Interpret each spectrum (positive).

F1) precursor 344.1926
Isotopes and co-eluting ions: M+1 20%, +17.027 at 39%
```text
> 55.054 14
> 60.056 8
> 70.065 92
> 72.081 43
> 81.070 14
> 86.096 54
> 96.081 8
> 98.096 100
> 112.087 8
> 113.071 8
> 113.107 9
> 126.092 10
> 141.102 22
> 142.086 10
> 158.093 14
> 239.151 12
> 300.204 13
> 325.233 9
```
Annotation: Ranked ion formulas (unconfirmed): C14H26N5O5+ 0.55. The first would be C14H25N5O5 as [M+H]+. Assuming C14H26N5O5+: fragments: 239.151 C11H19N4O2+, 158.093 C6H12N3O2+, 142.086 C7H12NO2+, 141.102 C7H13N2O+, 126.092 C7H12NO+, 113.107 C6H13N2+, 113.071 C5H9N2O+, 112.087 C5H10N3+, 98.096 C6H12N+, 96.081 C6H10N+, 86.096 C5H12N+, 81.070 C6H9+, 72.081 C4H10N+, 70.065 C4H8N+, 55.054 C4H7+. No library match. RT = 5.7 min Energy setting: 50.

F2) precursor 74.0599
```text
> 46.065 4 [C2H8N+ (CO lost)]
> 56.049 89 [C3H6N+ (H2O lost)]
> 57.033 40 [C3H5O+ (NH3 lost)]
> 74.060 100 [precursor]
```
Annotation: The ion is C3H8NO+. May be an in-source fragment. Confidence 1.00. RT = 5.7 min Energy setting: 50.

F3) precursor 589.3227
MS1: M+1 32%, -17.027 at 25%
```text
> 70.065 100 [C4H8N+]
> 75.930 14
> 86.097 25 [C5H12N+]
> 118.086 16 [C5H12NO2+]
> 169.133 22 [C9H17N2O+]
```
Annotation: Tentatively Ile-Tyr, CCC(C)C(N)C(=O)NC(Cc1ccc(O)cc1)C(=O)O or a related isomer (C15H22N2O4, [2M+H]+). This ion alone may not settle the call. Confidence 0.58. RT = 5.7 min Energy setting: 50.

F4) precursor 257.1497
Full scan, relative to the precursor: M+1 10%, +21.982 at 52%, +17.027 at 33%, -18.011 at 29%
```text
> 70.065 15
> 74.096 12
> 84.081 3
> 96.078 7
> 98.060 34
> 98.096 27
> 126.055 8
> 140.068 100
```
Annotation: The ion is C12H21N2O4+. This scan alone may not settle the call. Some main peaks are unassigned, so the spectrum may be mixed. RT = 5.7 min Energy setting: 50.

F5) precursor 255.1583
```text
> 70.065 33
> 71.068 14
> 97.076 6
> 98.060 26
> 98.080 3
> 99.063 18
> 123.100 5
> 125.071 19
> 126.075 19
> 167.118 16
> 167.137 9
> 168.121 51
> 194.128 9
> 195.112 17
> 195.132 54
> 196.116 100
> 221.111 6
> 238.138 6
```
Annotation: Low-mass fragments fit 97.076 C5H9N2+, 70.065 C4H8N+. Commonly read as 70.065 (proline immonium), though other structures fit. No confident formula. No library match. The spectrum may be mixed. RT = 5.7 min Energy setting: 50.

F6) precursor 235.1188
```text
> 58.065 5 [C3H8N+]
> 59.073 6
> 110.071 4
> 118.086 100 [C5H12NO2+]
> 235.119 3 [precursor]
```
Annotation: Likely Cyclo(his-pro), O=C1C(Cc2cnc[nH]2)N=C(O)C2CCCN12 (C11H14N4O2, [M+H]+). Likely class: Carboxylic acids and derivatives. This scan alone may not settle the call. Confidence 0.81. The spectrum may be mixed. RT = 5.7 min Energy setting: 50.
Structure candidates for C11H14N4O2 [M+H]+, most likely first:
- Cyclo(his-pro), O=C1C(Cc2cnc[nH]2)N=C(O)C2CCCN12, p=81%
- something else, p=19%

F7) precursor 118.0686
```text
> 58.065 47 [C3H8N+ (C2H4S lost)]
> 59.073 100
```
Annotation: Best ion formula, uncertain: C5H12NS+. Confidence 0.59. The spectrum may be mixed. RT = 5.7 min Energy setting: 50.

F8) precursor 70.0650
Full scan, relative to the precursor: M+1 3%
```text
> 41.038 1 [C3H5+ (CH3N lost)]
> 43.054 1 [C3H7+ (HCN lost)]
> 68.049 1
> 70.065 100 [precursor]
```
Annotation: The ion is C4H8N+. May be an in-source fragment. Confidence 0.99. RT = 5.7 min Energy setting: 50.

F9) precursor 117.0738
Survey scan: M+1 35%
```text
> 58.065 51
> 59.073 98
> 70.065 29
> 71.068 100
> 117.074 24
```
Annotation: The ion is C5H10NO2+. The selected precursor is its M+1 isotope peak. Confidence 0.98. RT = 5.7 min Energy setting: 50.

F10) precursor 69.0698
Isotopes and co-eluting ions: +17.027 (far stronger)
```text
> 41.038 100 [C3H5+ (C2H4 lost)]
> 56.815 6
> 69.070 11 [precursor]
```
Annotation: The ion is C5H9+. This scan alone may not settle the call. Confidence 0.93. RT = 5.7 min Energy setting: 50.

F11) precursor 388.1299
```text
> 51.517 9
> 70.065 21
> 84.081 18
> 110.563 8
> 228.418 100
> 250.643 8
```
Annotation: The ion is C14H27KN3O5S+. This ion alone may not settle the call. Some main peaks are unassigned, so the spectrum may be mixed. RT = 5.7 min Energy setting: 50.

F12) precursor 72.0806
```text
> 55.054 97 [C4H7+ (NH3 lost)]
> 57.057 13
> 72.081 100 [precursor]
```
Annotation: The ion is C4H10N+. Confidence 1.00. RT = 5.7 min Energy setting: 50.

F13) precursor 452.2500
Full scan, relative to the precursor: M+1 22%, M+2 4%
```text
> 70.065 100 [C4H8N+]
> 86.097 10 [C5H12N+]
> 127.086 13 [C6H11N2O+]
> 155.081 12 [C7H11N2O2+]
> 183.149 16 [C10H19N2O+]
> 187.108 15 [C8H15N2O3+]
> 244.129 9 [C10H18N3O4+]
```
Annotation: Best ion formula, uncertain: C21H34N5O6+. Confidence 0.79. RT = 5.7 min Energy setting: 50.

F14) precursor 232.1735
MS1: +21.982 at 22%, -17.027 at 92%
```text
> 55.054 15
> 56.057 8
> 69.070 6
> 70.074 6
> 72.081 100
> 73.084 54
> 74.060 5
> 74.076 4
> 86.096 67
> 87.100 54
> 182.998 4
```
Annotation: Tentatively ValylIsoleucine, CCC(C)C(NC(=O)C(N)C(C)C)C(=O)O or a related isomer (C11H22N2O3, [M+H]+). Likely class: Carboxylic acids and derivatives. The selected precursor is its M+1 isotope peak. Confidence 0.51. RT = 5.7 min Energy setting: 50.

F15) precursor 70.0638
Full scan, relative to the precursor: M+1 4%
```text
> 41.038 1 [C3H5+ (CH3N lost)]
> 43.054 1 [C3H7+ (HCN lost)]
> 68.049 1
> 70.065 100 [precursor]
```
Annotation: Best ion formula, uncertain: C4H8N+. Confidence 0.88. RT = 5.7 min Energy setting: 50.

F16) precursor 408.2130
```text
> 56.049 31 [C3H6N+]
> 84.044 19 [C4H6NO+]
> 86.096 48 [C5H12N+]
> 94.052 9
> 95.061 39 [C5H7N2+]
> 102.055 9 [C4H8NO2+]
> 110.071 100 [C5H8N3+]
> 112.112 49 [C7H14N+]
> 120.081 92 [C8H10N+]
> 136.087 44 [C7H10N3+]
> 164.083 10 [C10H12O2+•]
> 166.086 9 [C9H12NO2+]
> 190.135 13 [C13H18O+•]
> 215.139 9 [C10H19N2O3+]
> 234.123 68 [C12H16N3O2+]
> 249.171 78
> 277.166 10
> 295.178 14 [C16H25NO4+•]
```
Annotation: C20H30N3O6+; most likely C20H29N3O6 as [M+H]+. No structure assigned. Likely class: Polypeptides. Confidence 0.98. RT = 5.7 min Energy setting: 50.
Structure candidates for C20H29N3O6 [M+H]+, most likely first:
- Glu-Leu-Phe, CC(C)CC(NC(=O)C(N)CCC(=O)O)C(=O)NC(Cc1ccccc1)C(=O)O, p=16%
- Glu-Ile-Phe, CCC(C)C(NC(=O)C(N)CCC(=O)O)C(=O)NC(Cc1ccccc1)C(=O)O, p=11%
- something else, p=73%

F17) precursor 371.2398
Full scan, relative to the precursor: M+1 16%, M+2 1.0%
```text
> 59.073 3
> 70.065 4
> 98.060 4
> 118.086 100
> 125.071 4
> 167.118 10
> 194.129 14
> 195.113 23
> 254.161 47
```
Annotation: Ranked ion formulas (unconfirmed): C16H31N6O4+ 0.57. The first would be C16H30N6O4 as [M+H]+. Assuming C16H31N6O4+: assigned ions: 254.161 C11H20N5O2+, 195.113 C10H15N2O2+, 194.129 C10H16N3O+, 167.118 C9H15N2O+, 125.071 C6H9N2O+, 118.086 C5H12NO2+, 98.060 C5H8NO+, 70.065 C4H8N+. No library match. RT = 5.8 min Energy setting: 50.

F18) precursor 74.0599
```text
> 41.123 3
> 53.155 3
> 53.395 3
> 56.049 93 [C3H6N+ (H2O lost)]
> 57.033 33 [C3H5O+ (NH3 lost)]
> 59.625 4
> 70.065 4
> 74.060 100 [precursor]
```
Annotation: The ion is C3H8NO+. May be an in-source fragment. Confidence 1.00. RT = 5.8 min Energy setting: 50.

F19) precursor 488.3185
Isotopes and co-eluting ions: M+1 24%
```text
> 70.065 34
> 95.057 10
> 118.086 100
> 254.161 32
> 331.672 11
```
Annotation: Low-mass fragments fit 118.086 C5H12NO2+, 70.065 C4H8N+. Commonly read as 70.065 (proline immonium), though other structures fit. No confident formula. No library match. RT = 5.8 min Energy setting: 50.

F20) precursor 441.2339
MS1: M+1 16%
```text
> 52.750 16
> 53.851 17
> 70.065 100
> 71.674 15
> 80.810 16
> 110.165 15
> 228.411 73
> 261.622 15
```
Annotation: The ion is C20H33N4O7+. This scan alone may not settle the call. Some main peaks are unassigned, so the spectrum may be mixed. RT = 5.8 min Energy setting: 50.

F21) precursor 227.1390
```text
> 56.050 4
> 70.065 85 [C4H8N+]
> 84.044 100 [C4H6NO+]
> 86.096 3
> 116.071 72 [C5H10NO2+]
> 125.071 4 [C6H9N2O+]
> 126.075 4
> 181.097 5 [C9H13N2O2+ (C2H6O lost)]
> 210.132 11
```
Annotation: C11H19N2O3+; most likely C11H18N2O3 as [M+H]+. No structure assigned. Likely class: Carboxylic acids and derivatives. Confidence 0.87. The spectrum may be mixed. RT = 5.8 min Energy setting: 50.

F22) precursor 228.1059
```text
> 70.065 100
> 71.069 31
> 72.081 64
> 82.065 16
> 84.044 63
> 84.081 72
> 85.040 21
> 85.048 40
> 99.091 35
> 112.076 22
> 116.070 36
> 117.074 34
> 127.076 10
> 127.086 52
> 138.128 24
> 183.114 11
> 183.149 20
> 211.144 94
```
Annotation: Tentatively PyroGlu-Pro, O=C1CCC(C(=O)N2CCCC2C(=O)O)N1 or a related isomer (C10H14N2O4, [M+H]+). Likely class: Carboxylic acids and derivatives. The selected precursor is its M+1 isotope peak. Confidence 0.54. The spectrum may be mixed. RT = 5.8 min Energy setting: 50.

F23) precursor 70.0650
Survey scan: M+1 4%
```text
> 41.039 1 [C3H5+ (CH3N lost)]
> 43.054 1 [C3H7+ (HCN lost)]
> 68.050 1
> 70.065 100 [precursor]
```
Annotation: The ion is C4H8N+. May be an in-source fragment. Confidence 0.99. RT = 5.8 min Energy setting: 50.

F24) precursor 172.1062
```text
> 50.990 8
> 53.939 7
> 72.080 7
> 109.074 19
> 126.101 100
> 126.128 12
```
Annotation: Mass differences fit CH2O2 to 126.101. No confident formula. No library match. RT = 5.8 min Energy setting: 50.

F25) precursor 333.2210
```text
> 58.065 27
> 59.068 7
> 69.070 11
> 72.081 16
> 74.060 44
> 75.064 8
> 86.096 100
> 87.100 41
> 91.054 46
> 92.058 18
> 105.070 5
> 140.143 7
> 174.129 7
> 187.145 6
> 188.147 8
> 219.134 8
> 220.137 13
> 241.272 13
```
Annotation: C15H30N3O5+; most likely C15H29N3O5 as [M+H]+. No structure assigned. The selected precursor is its M+1 isotope peak. Confidence 0.92. RT = 5.8 min Energy setting: 50.

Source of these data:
Organism or sample type: Escherichia coli
Acquired on: Thermo Orbitrap Exploris 240
Strain: clinical isolate
Material: culture supernatant
Dose: 4x MIC
Time: 2 h
Dataset: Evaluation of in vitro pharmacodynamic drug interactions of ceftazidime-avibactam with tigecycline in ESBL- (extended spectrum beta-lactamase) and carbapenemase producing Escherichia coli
